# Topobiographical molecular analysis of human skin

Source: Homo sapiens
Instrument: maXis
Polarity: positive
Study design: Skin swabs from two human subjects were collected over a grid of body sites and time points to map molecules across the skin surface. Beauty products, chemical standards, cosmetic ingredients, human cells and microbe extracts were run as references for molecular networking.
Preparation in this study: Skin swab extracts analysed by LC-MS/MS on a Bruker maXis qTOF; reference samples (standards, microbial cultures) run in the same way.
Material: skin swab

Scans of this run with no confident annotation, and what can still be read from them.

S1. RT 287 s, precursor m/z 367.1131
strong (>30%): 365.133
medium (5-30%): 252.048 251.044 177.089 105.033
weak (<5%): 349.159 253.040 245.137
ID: Tentative composition C19H20NaO6+. Another ion of the same compound would help confirm this. Much of the strong signal is not assigned to this ion.

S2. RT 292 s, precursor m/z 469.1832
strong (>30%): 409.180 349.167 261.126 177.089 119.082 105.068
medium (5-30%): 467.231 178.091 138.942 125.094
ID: Tentative composition C24H30NaO8+.

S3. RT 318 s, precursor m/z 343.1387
strong (>30%): 163.073 [C10H11O2+] 105.032 [C7H5O+]
medium (5-30%): 341.112 164.078 106.034
weak (<5%): 321.151 209.119 195.045 175.076 123.044
ID: Tentative composition C16H23O8+. Another ion of the same compound would help confirm this. Confidence 0.62.

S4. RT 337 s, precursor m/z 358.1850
strong (>30%): 163.074 [C10H11O2+]
medium (5-30%): 192.109 191.105 [C12H15O2+] 165.087 164.076 106.037 105.032 [C7H5O+]
weak (<5%): 293.155 [C13H25O7+] 161.093 147.046
ID: Tentative composition C17H28NO7+. Another ion of the same compound would help confirm this. Confidence 0.55.

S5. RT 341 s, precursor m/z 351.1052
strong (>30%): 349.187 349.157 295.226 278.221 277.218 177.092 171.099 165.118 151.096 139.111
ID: Tentative composition C16H16N4NaO4+. Another ion of the same compound would help confirm this.

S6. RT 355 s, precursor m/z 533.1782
strong (>30%): 503.134 [C28H23O9+] 362.126
medium (5-30%): 521.144 504.142 363.127 163.073 [C10H11O2+] 105.031 [C7H5O+]
weak (<5%): 399.109 [C21H19O8+] 364.123 359.083
ID: Tentative composition C30H29O9+. Another ion of the same compound would help confirm this. Confidence 0.54.

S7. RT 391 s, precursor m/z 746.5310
strong (>30%): 729.529 484.373 [C24H55NO6P+] 483.365 [C28H51O6+] 401.191 177.109
medium (5-30%): 731.530 730.547 265.158 [C19H21O+] 254.134 221.129
ID: Tentatively the lipid PS 34:0 (C40H78NO10P, [M+H-H2O]+). Confidence 0.58.

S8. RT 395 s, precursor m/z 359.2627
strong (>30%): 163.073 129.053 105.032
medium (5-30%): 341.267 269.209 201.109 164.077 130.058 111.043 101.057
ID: Probably not a sample metabolite as such: magnesium adduct ion, MgC17H36N4ONa+. Confidence 0.52.

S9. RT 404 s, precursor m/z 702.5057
strong (>30%): 686.510 685.508
medium (5-30%): 503.304 397.240 365.132 345.206 [C21H29O4+] 271.261 [C17H35O2+] 265.159 [C19H21O+] 177.111 133.082
ID: Tentative composition C38H73NO8P+. This spectrum alone may not be enough to confirm it. Confidence 0.67.

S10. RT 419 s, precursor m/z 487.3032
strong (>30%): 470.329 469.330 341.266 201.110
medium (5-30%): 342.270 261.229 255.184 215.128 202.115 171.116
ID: Tentative composition C24H48KO7+. Another ion of the same compound would help confirm this.

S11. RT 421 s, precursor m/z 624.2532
strong (>30%): 163.073 [C10H11O2+] 105.032 [C7H5O+]
medium (5-30%): 427.175 369.132 337.100 221.117 [C13H17O3+] 164.075 133.083 106.036
weak (<5%): 370.132 [C13H24NO11+]
ID: Tentative composition C26H42NO16+. A better scan would help confirm this. Confidence 0.70.

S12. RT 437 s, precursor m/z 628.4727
strong (>30%): 612.473 611.471
medium (5-30%): 613.475 415.253 [C22H39O5S+] 371.222 [C20H35O4S+] 329.304 [C20H41O3+] 285.276 [C18H37O2+] 221.136 177.110 133.083
ID: Tentative composition C34H66N3O5S+. Confidence 0.50.
Structure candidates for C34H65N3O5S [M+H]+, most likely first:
  0.36 Squalamine, CC(C)C(CCC(C)C1CCC2C3C(O)CC4CC(NCCCNCCCCN)CCC4(C)C3CCC12C)OS(=O)(=O)O
  0.64 other

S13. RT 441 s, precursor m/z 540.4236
strong (>30%): 523.416
medium (5-30%): 525.420 524.422 329.303 [C20H41O3+] 327.201 285.274 [C18H37O2+] 283.171 [C19H23O2+] 221.135 [C10H21O5+] 177.111 133.083
ID: Tentative composition C31H58NO6+. This spectrum alone may not be enough to confirm it. Confidence 0.56.

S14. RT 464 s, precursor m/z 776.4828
strong (>30%): 759.483 741.472 541.366 [C30H53O8+] 473.274 [C24H41O9+] 401.215 [C20H33O8+] 341.265 [C20H37O4+] 273.169 [C14H25O5+] 201.110 [C10H17O4+] 129.053 [C6H9O3+] 111.042 [C6H7O2+]
ID: C39H70NO14+; most likely C39H66O14 as [M+NH4]+. No structure assigned. Confidence 0.89.

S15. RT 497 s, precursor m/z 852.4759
strong (>30%): 513.337 [C28H49O8+] 377.194 [C21H29O6+] 313.235 [C18H33O4+] 201.110 [C10H17O4+] 177.088 [C11H13O2+] 105.031 [C7H5O+]
medium (5-30%): 577.296 314.237 129.053 [C6H9O3+] 111.042 [C6H7O2+]
ID: Tentative composition C44H70NO15+. Confidence 0.67.

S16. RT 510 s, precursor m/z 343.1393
strong (>30%): 163.074 [C10H11O2+] 105.032 [C7H5O+]
medium (5-30%): 341.268 247.163 228.091 201.041 164.076 152.064 125.132 [C9H17+] 106.037
ID: Tentative composition C16H23O8+. Confidence 0.65.
Structure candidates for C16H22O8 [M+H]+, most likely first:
  0.10 O=C(OCCCOC1OC(CO)C(O)C(O)C1O)c1ccccc1 (in silico)
  0.90 other

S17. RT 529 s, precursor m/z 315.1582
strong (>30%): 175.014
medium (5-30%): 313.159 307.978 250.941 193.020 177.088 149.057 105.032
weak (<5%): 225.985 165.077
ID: Tentative composition C19H23O4+. Another ion of the same compound would help confirm this. Much of the strong signal is not assigned to this ion.

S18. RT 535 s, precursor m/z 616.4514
strong (>30%): 600.449 599.448 473.307 455.297 327.250 255.194
medium (5-30%): 474.311 256.193 201.108 [C8H18NaO4+] 129.053
ID: Tentative composition C35H63NNaO6+. Another ion of the same compound would help confirm this. Confidence 0.58.

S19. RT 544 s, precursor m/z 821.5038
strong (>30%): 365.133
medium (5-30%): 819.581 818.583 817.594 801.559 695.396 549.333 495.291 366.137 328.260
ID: C43H74NaO13+; most likely C43H74O13 as [M+Na]+. No structure assigned. Another ion of the same compound would help confirm this. Confidence 0.73.

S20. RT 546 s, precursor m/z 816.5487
strong (>30%): 800.556 799.549 695.392 673.413 [C35H61O12+] 529.260 [C26H41O11+] 527.353 [C29H51O8+] 365.134 327.252 [C19H35O4+] 129.051 111.042 [C6H7O2+]
ID: Tentative composition C43H78NO13+. Confidence 0.79.

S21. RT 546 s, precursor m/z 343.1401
strong (>30%): 163.074 [C10H11O2+] 105.032 [C7H5O+]
medium (5-30%): 341.265 341.193 239.155 164.079 106.036
weak (<5%): 309.201 262.832 217.161
ID: C16H23O8+; most likely C16H22O8 as [M+H]+. No structure assigned. A better scan would help confirm this. Confidence 0.71.

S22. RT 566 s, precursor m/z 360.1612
strong (>30%): 163.073 [C10H11O2+]
medium (5-30%): 164.077 106.034 105.032 [C7H5O+]
weak (<5%): 221.114
ID: Tentative composition C16H26NO8+. A better scan would help confirm this. Confidence 0.53.
